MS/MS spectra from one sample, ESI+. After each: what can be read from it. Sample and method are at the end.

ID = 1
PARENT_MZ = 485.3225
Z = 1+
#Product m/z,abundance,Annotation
485.3236,13,precursor
467.3111,13,C25H43N2O6+ loss of H2O
465.9960,7,
341.7729,6,
205.0822,76,C7H13N2O5+
188.0555,18,C7H10NO5+
187.0713,41,C7H11N2O4+
142.0500,79,C6H8NO3+
137.1429,6,
130.0499,100,C5H8NO3+
123.0420,7,
95.9884,5,
95.0855,11,C7H11+
84.0445,25,C4H6NO+
81.0700,14,C6H9+
76.0394,32,C2H6NO2+
67.0549,6,C5H7+
Call: [M+H]+ of C25H44N2O7; a weak lead is O=CCCCCCCCCCCCCCCCCC(=O)NC(CCC(=O)NCC(=O)O)C(=O)O or something close to it. Class: Carboxylic acids and derivatives. (p = 0.51). RT 5.4 min.
Ranked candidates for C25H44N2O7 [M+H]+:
- O=CCCCCCCCCCCCCCCCCC(=O)NC(CCC(=O)NCC(=O)O)C(=O)O (0.40)
- something else (0.60)

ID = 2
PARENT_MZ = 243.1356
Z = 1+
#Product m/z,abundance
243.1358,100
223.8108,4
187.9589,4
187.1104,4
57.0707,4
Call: Tentative composition C14H20NaO2+. This ion alone may not settle the call. RT 6.0 min.

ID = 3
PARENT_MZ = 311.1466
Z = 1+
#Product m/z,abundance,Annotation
311.1462,100,precursor
270.9074,12,
253.1409,23,C12H22NaO4+ loss of C2H2O2
237.1097,73,C11H18NaO4+ loss of C3H6O2
213.8557,13,
197.0792,14,C8H14NaO4+
193.0838,24,C9H14NaO3+
185.7768,13,
181.0836,25,C8H14NaO3+
123.0417,87,C5H8NaO2+
103.9818,14,
64.9269,11,
56.9652,11,
Call: Tentative composition C14H24NaO6+. (p = 0.80). RT 6.3 min.

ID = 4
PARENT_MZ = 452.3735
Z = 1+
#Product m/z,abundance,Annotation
400.3293,9,
399.3258,100,C27H43O2+ loss of 2 H2O + NH3
263.1997,10,
243.2111,8,C18H27+
231.9363,7,
229.1958,10,C17H25+
201.1634,9,C15H21+
149.1322,10,C11H17+
147.1167,8,C11H15+
108.0973,7,
105.0692,8,C8H9+
95.0856,9,C7H11+
81.0703,11,C6H9+
70.9757,6,
65.0143,5,
Call: [M+NH4]+ of C27H46O4; a weak lead is 3beta,7beta-Dihydroxy-5beta-cholestan-26-oic acid, CC(CCCC(C)C1CCC2C3C(O)CC4CC(O)CCC4(C)C3CCC12C)C(=O)O or something close to it. Class: Steroids and steroid derivatives. (p = 0.51). RT 6.7 min.
Ranked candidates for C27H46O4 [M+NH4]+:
- 3beta,12alpha-Dihydroxy-5beta-cholestan-26-oic acid, CC(CCCC(C)C1CCC2C3CCC4CC(O)CCC4(C)C3CC(O)C12C)C(=O)O (0.15)
- 3beta,7beta-Dihydroxy-5beta-cholestan-26-oic acid, CC(CCCC(C)C1CCC2C3C(O)CC4CC(O)CCC4(C)C3CCC12C)C(=O)O (0.12)
- something else (0.73)

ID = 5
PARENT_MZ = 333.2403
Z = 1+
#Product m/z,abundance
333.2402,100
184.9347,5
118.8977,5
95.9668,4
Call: The ion is C19H34NaO3+. This ion alone may not settle the call. RT 7.7 min.

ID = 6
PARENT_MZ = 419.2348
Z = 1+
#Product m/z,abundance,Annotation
371.6576,8,
364.1769,10,
363.1725,80,C20H28O4P+ loss of C4H8
331.8289,6,
329.9505,7,
329.6685,7,
307.1100,58,C16H20O4P+
251.0471,100,C12H12O4P+
168.9962,7,
123.0413,10,
105.8513,7,
64.9775,5,
57.0704,32,C4H9+
53.0470,6,
Call: [M+H]+ of C24H35O4P; a weak lead is CC(C)(C)c1ccc(OP(=O)(O)Oc2ccccc2C(C)(C)C)c(C(C)(C)C)c1 or something close to it. Class: Organic phosphoric acids and derivatives. (p = 0.50). RT 7.9 min.
Ranked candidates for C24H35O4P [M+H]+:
- CC(C)(C)c1ccc(OP(=O)(O)Oc2ccccc2C(C)(C)C)c(C(C)(C)C)c1 (0.22)
- CC(C)(C)c1ccc(OP(=O)(O)Oc2ccc(C(C)(C)C)cc2C(C)(C)C)cc1 (in silico) (0.05)
- something else (0.73)

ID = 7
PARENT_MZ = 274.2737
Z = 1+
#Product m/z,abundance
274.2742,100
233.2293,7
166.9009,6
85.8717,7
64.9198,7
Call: Tentative composition C16H36NO2+. RT 11.7 min.

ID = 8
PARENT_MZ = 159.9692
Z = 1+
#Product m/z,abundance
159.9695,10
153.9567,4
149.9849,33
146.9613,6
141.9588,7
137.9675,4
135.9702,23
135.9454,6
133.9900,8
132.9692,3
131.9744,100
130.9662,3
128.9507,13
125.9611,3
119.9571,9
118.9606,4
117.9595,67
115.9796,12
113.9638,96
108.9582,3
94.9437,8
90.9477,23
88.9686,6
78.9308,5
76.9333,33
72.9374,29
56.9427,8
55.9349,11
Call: Likely inorganic or metal-containing ion. (p = 0.80). RT 12.1 min.

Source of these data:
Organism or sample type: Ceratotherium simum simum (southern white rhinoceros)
MS platform: Q Exactive
Study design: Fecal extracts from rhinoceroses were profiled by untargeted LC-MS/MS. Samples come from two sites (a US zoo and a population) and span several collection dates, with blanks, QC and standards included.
Setting: zoo
Sex: female
Method: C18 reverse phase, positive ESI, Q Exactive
Material: feces
Health: healthy
Extract: methanol-water (1:1)
Latitude and longitude as deposited: 32.88 N, 117.23 W
Title: SD Zoo - Rhino fecal samples 2019
Keywords: Rhino, fecal
